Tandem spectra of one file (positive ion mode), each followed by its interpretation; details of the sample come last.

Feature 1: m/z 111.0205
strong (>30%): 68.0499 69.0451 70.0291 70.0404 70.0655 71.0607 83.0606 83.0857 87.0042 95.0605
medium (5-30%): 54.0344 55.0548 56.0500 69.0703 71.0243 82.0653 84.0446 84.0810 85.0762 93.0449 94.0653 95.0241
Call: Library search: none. No confident formula. Low-mass fragments fit 95.0241 C4H3N2O+, 71.0243 C2H3N2O+. Elutes at 5.9 min.

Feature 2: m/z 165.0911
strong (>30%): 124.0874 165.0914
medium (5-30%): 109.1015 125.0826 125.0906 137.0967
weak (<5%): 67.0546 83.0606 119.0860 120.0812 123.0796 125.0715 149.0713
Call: C10H13O2+; most likely C10H12O2 as [M+H]+. No structure assigned. Elutes at 5.9 min.

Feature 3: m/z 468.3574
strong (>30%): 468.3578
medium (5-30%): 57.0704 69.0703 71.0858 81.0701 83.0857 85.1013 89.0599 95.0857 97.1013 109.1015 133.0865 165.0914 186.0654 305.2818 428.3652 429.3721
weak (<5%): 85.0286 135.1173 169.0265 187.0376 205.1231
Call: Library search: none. No confident formula. Low-mass fragments fit 135.1173 C10H15+, 133.0865 C6H13O3+, 109.1015 C8H13+, 97.1013 C7H13+, 95.0857 C7H11+, 89.0599 C4H9O2+, 85.1013 C6H13+, 85.0286 C4H5O2+, 83.0857 C6H11+, 81.0701 C6H9+, 71.0858 C5H11+, 69.0703 C5H9+, 57.0704 C4H9+. Commonly read as 133.0865 (polyethylene glycol unit), 89.0599 (polyethylene glycol unit), though other structures fit. Elutes at 5.9 min.

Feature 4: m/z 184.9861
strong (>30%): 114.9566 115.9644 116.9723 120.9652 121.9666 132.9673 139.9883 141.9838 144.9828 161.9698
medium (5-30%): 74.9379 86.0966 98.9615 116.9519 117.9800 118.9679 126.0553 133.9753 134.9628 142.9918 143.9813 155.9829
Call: Reads as inorganic or metal-containing ion. (p = 0.80). Elutes at 5.9 min.

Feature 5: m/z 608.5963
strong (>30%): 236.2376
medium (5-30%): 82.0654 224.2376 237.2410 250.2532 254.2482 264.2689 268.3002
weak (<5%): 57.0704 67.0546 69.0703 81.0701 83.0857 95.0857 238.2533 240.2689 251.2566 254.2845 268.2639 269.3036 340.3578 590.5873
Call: C39H78NO3+; most likely C39H77NO3 as [M+H]+. No structure assigned. Likely class: Sphingolipids. (p = 0.93). Elutes at 5.9 min.
Peak assignments: 268.3002 C18H38N+; 264.2689 C18H34N+; 254.2482 C16H32NO+; 250.2532 C17H32N+; 236.2376 C16H30N+; 224.2376 C15H30N+; 82.0654 C5H8N+

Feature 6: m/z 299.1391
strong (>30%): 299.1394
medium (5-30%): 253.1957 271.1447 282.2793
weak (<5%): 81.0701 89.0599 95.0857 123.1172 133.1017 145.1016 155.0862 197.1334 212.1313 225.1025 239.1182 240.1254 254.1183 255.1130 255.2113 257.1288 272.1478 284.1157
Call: Ion formula probably C17H19N2O3+. A better scan would help confirm this. (p = 0.72). Elutes at 5.9 min.
Peak assignments: 299.1394 C17H19N2O3+ (precursor); 284.1157 C16H16N2O3+•; 271.1447 C16H19N2O2+; 257.1288 C15H17N2O2+; 255.1130 C15H15N2O2+; 254.1183 C16H16NO2+; 240.1254 C15H16N2O+•; 239.1182 C15H15N2O+; 225.1025 C14H13N2O+; 212.1313 C14H16N2+•; 197.1334 C15H17+; 155.0862 C12H11+; 145.1016 C11H13+; 133.1017 C10H13+; 123.1172 C9H15+; 95.0857 C7H11+; 81.0701 C6H9+

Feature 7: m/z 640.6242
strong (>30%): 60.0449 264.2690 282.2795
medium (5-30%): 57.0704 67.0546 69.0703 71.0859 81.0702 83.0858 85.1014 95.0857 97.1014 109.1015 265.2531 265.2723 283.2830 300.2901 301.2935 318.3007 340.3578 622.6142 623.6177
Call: A weak lead: Cer 40:0;O3, C40H81NO4, [M+H]+. (p = 0.51). Elutes at 6.0 min.
Peak assignments: 622.6142 C40H80NO3+; 340.3578 C22H46NO+; 318.3007 C18H40NO3+; 300.2901 C18H38NO2+; 282.2795 C18H36NO+; 265.2531 C18H33O+; 264.2690 C18H34N+; 109.1015 C8H13+; 97.1014 C7H13+; 95.0857 C7H11+; 85.1014 C6H13+; 83.0858 C6H11+; 81.0702 C6H9+; 71.0859 C5H11+; 69.0703 C5H9+; 67.0546 C5H7+; 60.0449 C2H6NO+; 57.0704 C4H9+

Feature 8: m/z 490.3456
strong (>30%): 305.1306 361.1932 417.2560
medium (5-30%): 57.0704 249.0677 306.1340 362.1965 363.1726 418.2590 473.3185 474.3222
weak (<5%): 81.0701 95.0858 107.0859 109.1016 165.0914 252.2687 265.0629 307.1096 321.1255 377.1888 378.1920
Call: Ion formula probably C29H49NO3P+. Another ion of the same compound would help confirm this. (p = 0.85). Elutes at 6.0 min.
Peak assignments: 473.3185 C29H46O3P+; 417.2560 C25H38O3P+; 361.1932 C21H30O3P+; 305.1306 C17H22O3P+; 252.2687 C17H34N+; 249.0677 C13H14O3P+; 109.1016 C8H13+; 57.0704 C4H9+

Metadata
Source: Mus musculus
Mass spectrometer: Q Exactive
Study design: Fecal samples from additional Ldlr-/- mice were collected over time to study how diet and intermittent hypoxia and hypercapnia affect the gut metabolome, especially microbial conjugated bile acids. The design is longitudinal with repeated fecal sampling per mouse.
Run details: material: feces
Dataset: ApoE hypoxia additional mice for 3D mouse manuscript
Keywords: bile acids, murine
